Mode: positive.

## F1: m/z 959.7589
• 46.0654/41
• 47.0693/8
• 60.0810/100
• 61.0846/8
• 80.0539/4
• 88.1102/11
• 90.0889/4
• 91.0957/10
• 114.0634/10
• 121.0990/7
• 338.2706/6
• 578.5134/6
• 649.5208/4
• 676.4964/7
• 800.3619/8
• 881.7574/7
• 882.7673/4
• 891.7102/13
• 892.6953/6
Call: By mass alone: 60.0810 C3H10N+, 46.0654 C2H8N+. No formula scored well. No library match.

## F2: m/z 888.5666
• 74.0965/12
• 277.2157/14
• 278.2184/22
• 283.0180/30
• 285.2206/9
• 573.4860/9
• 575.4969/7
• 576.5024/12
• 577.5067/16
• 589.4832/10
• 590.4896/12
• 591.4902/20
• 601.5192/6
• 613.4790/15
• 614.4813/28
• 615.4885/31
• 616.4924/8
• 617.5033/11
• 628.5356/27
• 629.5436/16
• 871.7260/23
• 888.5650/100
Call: By mass alone: 74.0965 C4H12N+. No formula scored well. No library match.

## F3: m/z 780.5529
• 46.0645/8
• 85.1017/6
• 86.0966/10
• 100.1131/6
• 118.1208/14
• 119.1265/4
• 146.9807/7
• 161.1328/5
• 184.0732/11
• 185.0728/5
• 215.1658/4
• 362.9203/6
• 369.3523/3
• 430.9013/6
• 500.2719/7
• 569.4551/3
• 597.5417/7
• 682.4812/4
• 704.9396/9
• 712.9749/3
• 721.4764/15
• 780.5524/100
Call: Likely the lipid PC 36:4;O (C44H80NO9P, [M+H-H2O]+).

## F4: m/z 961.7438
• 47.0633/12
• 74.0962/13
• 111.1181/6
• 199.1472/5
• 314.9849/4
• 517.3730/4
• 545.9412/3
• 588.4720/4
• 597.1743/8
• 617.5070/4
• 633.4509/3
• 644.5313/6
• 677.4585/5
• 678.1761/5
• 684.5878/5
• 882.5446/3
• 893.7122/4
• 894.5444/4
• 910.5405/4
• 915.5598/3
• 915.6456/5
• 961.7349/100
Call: By mass alone: 74.0962 C4H12N+. No formula scored well. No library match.

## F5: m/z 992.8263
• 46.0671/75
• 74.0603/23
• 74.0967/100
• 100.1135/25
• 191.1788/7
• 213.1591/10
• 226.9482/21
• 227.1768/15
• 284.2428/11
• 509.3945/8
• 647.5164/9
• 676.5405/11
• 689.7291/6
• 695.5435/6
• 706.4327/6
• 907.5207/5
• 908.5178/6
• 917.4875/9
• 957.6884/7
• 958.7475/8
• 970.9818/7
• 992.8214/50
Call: By mass alone: 74.0967 C4H12N+, 74.0603 C3H8NO+. No formula scored well. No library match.

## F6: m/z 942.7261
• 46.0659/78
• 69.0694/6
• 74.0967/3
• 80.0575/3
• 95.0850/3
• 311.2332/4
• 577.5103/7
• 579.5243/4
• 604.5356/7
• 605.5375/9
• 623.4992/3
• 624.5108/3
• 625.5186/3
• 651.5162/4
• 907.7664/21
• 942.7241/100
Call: By mass alone: 69.0694 C5H9+, 46.0659 C2H8N+. No formula scored well. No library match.

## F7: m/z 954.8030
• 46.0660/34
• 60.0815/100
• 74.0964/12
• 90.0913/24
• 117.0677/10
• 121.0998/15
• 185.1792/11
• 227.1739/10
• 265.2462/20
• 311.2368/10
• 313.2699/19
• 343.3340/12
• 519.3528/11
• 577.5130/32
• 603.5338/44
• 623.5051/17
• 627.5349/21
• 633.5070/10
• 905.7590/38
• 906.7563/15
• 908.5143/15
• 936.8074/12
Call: By mass alone: 90.0913 C4H12NO+, 74.0964 C4H12N+, 60.0815 C3H10N+. No formula scored well. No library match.

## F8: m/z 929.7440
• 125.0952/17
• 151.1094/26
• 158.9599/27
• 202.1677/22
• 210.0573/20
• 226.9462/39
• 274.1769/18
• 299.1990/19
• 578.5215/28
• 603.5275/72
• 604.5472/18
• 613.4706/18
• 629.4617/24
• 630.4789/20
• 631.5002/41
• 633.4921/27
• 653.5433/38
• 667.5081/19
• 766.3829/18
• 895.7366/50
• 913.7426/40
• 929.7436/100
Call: No formula scored well. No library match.

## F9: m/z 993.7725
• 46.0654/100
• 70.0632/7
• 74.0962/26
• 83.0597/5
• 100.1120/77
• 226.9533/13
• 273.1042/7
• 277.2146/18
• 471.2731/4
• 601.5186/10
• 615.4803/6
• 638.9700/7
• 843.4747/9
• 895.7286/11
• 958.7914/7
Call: By mass alone: 100.1120 C6H14N+, 83.0597 C4H7N2+, 74.0962 C4H12N+, 46.0654 C2H8N+. No formula scored well. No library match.

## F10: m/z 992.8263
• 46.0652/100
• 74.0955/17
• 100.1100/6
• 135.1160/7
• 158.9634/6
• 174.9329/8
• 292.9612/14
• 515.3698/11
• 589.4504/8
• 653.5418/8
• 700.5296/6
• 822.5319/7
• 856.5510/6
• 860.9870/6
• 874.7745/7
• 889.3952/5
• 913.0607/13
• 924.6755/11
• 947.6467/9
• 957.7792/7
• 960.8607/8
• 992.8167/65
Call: By mass alone: 135.1160 C10H15+, 74.0955 C4H12N+, 46.0652 C2H8N+. No formula scored well. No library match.

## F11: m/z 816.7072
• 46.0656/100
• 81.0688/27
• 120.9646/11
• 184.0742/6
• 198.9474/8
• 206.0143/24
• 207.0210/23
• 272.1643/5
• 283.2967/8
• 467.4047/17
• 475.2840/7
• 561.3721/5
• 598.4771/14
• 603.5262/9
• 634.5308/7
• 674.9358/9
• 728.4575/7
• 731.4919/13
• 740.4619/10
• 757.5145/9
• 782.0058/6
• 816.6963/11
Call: Ion formula probably C51H94NO6+.
Fragment ions: 81.0688 C6H9+; 272.1643 C17H22NO2+

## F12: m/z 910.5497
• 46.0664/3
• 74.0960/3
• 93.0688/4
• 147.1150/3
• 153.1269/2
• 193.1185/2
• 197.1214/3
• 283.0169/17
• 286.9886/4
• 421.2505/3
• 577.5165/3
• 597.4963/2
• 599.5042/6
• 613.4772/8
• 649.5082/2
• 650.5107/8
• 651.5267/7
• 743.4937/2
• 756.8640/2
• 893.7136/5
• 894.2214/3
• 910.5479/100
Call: By mass alone: 74.0960 C4H12N+. No formula scored well. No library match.

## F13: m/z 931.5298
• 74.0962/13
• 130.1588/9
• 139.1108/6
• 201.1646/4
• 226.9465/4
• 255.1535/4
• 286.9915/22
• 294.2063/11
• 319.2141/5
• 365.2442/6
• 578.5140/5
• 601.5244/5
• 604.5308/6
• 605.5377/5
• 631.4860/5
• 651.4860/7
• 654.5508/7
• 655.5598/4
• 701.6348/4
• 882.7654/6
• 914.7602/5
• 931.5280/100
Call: By mass alone: 130.1588 C8H20N+, 74.0962 C4H12N+. No formula scored well. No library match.

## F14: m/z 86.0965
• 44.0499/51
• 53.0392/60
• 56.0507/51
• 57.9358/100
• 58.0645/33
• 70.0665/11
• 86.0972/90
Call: Ion formula C5H12N+; adduct and structure open. This scan alone may not settle the call.

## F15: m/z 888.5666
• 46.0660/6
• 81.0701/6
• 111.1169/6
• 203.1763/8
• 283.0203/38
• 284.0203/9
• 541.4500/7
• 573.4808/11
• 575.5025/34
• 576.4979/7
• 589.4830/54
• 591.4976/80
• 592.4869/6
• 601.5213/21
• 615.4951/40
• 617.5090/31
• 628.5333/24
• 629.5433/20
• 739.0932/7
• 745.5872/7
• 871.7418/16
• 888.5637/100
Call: By mass alone: 111.1169 C8H15+, 81.0701 C6H9+. No formula scored well. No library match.

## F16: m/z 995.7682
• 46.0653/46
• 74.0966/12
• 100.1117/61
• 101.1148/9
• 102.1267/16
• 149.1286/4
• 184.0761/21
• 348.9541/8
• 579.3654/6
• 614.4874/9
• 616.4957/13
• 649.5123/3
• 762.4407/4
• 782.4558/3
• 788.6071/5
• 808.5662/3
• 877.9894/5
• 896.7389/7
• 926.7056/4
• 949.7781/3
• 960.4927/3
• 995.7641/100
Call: By mass alone: 100.1117 C6H14N+, 74.0966 C4H12N+, 46.0653 C2H8N+. No formula scored well. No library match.

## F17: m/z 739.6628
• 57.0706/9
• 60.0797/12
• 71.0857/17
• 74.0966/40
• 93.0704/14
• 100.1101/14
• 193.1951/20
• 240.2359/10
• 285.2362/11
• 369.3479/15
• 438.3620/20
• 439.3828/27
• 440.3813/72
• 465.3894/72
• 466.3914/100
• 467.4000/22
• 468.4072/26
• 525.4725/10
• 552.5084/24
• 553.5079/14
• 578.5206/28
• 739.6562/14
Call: By mass alone: 93.0704 C7H9+, 74.0966 C4H12N+, 71.0857 C5H11+, 57.0706 C4H9+. No formula scored well. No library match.

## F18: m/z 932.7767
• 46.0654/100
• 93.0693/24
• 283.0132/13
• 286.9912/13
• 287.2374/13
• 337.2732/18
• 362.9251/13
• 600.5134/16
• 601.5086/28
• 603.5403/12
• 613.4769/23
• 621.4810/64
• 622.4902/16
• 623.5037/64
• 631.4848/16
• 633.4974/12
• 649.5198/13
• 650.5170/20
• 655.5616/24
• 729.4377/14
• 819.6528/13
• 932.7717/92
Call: By mass alone: 93.0693 C7H9+, 46.0654 C2H8N+. No formula scored well. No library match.

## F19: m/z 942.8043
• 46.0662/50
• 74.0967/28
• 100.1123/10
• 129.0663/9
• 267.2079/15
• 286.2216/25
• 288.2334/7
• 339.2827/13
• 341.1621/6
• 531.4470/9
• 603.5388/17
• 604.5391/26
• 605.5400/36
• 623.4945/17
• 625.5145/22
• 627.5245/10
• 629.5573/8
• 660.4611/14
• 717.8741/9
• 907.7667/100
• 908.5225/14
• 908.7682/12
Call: Neutral losses: H2O + NH3 to 907.7667. By mass alone: 100.1123 C6H14N+, 74.0967 C4H12N+. No formula scored well. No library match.

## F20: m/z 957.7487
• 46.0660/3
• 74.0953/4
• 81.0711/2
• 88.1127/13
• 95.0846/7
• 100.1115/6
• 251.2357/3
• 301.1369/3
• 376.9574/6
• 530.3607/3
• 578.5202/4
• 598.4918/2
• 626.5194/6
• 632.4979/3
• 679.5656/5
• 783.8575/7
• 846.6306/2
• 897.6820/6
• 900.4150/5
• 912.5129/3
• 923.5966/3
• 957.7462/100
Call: By mass alone: 100.1115 C6H14N+, 95.0846 C7H11+, 88.1127 C5H14N+. No formula scored well. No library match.

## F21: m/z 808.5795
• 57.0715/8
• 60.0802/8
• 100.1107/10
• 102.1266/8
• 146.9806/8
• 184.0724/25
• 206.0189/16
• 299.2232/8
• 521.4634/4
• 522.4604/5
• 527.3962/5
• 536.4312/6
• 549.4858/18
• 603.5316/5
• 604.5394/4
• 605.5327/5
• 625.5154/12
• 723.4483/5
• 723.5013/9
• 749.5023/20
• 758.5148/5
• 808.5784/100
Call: Ion formula probably C44H84NNaO8P+. Likely class: Glycerophospholipids.
Fragment ions: 60.0802 C3H10N+; 146.9806 C2H5NaO4P+; 206.0189 C4H10NNaO5P+; 299.2232 C20H29NO+•; 536.4312 C32H58NO5+; 808.5784 precursor

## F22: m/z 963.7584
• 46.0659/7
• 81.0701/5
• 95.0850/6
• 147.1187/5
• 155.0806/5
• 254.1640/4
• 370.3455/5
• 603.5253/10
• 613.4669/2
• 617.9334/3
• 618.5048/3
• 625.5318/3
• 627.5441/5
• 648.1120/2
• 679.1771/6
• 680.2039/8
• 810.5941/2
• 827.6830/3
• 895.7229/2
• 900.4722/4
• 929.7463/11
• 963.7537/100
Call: By mass alone: 95.0850 C7H11+, 81.0701 C6H9+, 46.0659 C2H8N+. No formula scored well. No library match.

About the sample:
Species: Homo sapiens
Instrument: 6545 Q-TOF LC/MS
Project: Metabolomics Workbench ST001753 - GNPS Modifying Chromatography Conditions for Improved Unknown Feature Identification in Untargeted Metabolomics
